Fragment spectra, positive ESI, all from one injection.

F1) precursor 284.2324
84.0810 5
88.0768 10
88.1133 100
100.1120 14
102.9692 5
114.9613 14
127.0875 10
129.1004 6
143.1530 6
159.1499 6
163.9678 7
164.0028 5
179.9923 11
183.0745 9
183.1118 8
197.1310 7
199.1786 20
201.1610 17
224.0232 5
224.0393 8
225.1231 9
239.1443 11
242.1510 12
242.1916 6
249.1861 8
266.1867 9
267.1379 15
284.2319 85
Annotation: Small ions: 159.1499 C8H19N2O+, 127.0875 C6H11N2O+, 100.1120 C6H14N+, 88.1133 C5H14N+, 88.0768 C4H10NO+, 84.0810 C5H10N+. Ranked ion formulas (unconfirmed): C15H30N3O2+ 0.09. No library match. tR 14.5 min.

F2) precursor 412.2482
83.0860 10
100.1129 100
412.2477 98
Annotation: Ranked ion formulas (unconfirmed): C25H34NO4+ 0.57. Top candidate: [M+H]+ of C25H33NO4. Assuming C25H34NO4+: assigned ions: 100.1129 C6H14N+, 83.0860 C6H11+. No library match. tR 17.9 min.

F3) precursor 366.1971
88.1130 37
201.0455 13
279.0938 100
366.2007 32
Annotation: Ranked ion formulas (unconfirmed): C25H24N3+ 0.67. Assuming C25H24N3+: main product ions: 279.0938 C20H11N2+, 88.1130 C5H14N+. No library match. tR 12.7 min.

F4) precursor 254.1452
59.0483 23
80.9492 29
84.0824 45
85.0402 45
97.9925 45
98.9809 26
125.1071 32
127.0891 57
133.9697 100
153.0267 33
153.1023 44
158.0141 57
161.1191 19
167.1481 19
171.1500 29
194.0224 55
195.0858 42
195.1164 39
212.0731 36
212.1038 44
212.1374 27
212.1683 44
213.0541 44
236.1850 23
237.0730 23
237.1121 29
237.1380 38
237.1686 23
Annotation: Small ions: 125.1071 C7H13N2+, 59.0483 C3H7O+. No confident formula. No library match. tR 11.7 min.

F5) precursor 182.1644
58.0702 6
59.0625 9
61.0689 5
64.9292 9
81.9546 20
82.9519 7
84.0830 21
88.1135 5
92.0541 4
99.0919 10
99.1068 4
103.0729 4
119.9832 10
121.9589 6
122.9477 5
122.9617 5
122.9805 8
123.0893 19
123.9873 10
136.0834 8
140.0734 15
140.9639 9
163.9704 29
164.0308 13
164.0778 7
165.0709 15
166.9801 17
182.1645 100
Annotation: Tentative composition C10H20N3+. The call may need more than this one scan. tR 11.8 min.

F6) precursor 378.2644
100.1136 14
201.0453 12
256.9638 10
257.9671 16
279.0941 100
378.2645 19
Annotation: Tentative composition C22H36NO4+. The call may need more than this one scan. Some main peaks are unassigned, so the spectrum may be mixed. tR 17.4 min.

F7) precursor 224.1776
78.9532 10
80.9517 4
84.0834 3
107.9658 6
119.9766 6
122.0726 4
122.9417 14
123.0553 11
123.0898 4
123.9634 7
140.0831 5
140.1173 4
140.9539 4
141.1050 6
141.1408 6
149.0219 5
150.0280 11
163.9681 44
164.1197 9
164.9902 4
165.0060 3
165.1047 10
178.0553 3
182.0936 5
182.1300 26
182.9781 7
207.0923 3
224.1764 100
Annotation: Losses from the precursor: C3H6 to 182.1300, C3H9N to 165.1047. No confident formula. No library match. tR 13.9 min.

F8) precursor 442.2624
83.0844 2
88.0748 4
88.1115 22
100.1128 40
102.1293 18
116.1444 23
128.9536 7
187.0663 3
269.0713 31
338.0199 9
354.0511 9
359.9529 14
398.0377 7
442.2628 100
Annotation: Small ions: 116.1444 C7H18N+, 100.1128 C6H14N+, 88.1115 C5H14N+, 88.0748 C4H10NO+. Ranked ion formulas (unconfirmed): C23H40NO5S+ 0.17. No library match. tR 14.9 min.

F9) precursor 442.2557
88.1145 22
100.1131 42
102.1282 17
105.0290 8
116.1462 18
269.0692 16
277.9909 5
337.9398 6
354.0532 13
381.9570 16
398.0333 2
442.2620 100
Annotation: Small ions: 102.1282 C6H16N+, 100.1131 C6H14N+. No confident formula. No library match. tR 16.7 min.

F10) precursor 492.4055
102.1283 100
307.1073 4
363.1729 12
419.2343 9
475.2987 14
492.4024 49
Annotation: Small ions: 102.1283 C6H16N+. Ranked ion formulas (unconfirmed): C30H54NO4+ 0.30. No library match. tR 11.3 min.

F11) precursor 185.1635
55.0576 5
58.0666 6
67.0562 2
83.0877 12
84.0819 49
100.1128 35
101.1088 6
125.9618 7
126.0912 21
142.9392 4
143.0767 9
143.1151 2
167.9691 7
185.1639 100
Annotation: Tentative composition C10H21N2O+. Estimated probability 0.89. tR 15.0 min.
Peak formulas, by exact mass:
m/z 84.0819 C5H10N+
m/z 100.1128 C6H14N+ (loss of C4H7NO)
m/z 126.0912 C7H12NO+ (loss of C3H9N)
m/z 185.1639 C10H21N2O+ precursor

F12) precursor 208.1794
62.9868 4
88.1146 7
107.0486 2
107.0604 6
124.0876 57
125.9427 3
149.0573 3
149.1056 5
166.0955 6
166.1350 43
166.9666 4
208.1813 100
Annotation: Tentative composition C12H22N3+. Estimated probability 0.62. tR 16.3 min.
Peak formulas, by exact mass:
m/z 107.0604 C6H7N2+
m/z 124.0876 C6H10N3+ (loss of C6H12)
m/z 166.1350 C9H16N3+ (loss of C3H6)
m/z 208.1813 C12H22N3+ precursor
Possible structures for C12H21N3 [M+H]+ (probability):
4,6-dimethyl-N,N-dipropylpyrimidin-2-amine, CCCN(CCC)c1nc(C)cc(C)n1 15%
none of these 85%

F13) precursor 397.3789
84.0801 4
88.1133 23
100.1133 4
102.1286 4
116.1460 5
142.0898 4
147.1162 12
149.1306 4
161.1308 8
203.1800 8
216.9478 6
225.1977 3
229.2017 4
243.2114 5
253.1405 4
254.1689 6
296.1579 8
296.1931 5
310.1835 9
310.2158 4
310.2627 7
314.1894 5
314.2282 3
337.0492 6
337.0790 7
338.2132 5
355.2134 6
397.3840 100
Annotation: Small ions: 102.1286 C6H16N+, 100.1133 C6H14N+, 88.1133 C5H14N+, 84.0801 C5H10N+. Often a marker: 84.0801 (lysine or pipecolate immonium); isomers are possible. No confident formula. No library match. tR 11.2 min.

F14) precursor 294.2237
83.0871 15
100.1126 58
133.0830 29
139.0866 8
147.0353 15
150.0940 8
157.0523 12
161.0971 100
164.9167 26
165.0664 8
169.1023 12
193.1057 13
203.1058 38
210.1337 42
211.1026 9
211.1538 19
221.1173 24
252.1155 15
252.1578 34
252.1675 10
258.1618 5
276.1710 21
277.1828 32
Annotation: Small ions: 169.1023 C13H13+, 100.1126 C6H14N+. No confident formula. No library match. tR 17.9 min.

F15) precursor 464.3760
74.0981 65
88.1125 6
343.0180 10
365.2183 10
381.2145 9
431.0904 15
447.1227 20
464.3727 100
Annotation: Tentative composition C28H50NO4+. A better scan would help confirm this. tR 13.3 min.

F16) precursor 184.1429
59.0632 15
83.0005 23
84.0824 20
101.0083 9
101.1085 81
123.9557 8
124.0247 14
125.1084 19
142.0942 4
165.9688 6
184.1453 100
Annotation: Small ions: 101.1085 C5H13N2+. No confident formula. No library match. tR 15.8 min.

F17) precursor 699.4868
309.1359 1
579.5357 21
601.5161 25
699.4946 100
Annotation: Ranked ion formulas (unconfirmed): C39H73O6P2+ 0.16. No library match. tR 13.9 min.

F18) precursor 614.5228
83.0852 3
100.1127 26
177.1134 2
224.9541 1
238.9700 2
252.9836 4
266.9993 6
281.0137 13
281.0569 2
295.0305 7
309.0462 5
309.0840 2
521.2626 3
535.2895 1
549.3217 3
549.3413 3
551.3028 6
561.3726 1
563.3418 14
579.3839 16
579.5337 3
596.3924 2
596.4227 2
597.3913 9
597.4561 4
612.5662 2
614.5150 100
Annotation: Small ions: 100.1127 C6H14N+, 83.0852 C6H11+. No confident formula. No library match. tR 11.5 min.

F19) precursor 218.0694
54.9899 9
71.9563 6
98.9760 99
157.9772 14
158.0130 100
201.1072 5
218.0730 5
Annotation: Reads as calcium adduct ion (CaC7H16NO4+). Estimated probability 0.62. tR 11.5 min.

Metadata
Organism: Homo sapiens
This injection: clinical group: scleroderma with PAH; method: reversed-phase LC-MS, positive mode, QTOF; treatment: rest; material: plasma
Project: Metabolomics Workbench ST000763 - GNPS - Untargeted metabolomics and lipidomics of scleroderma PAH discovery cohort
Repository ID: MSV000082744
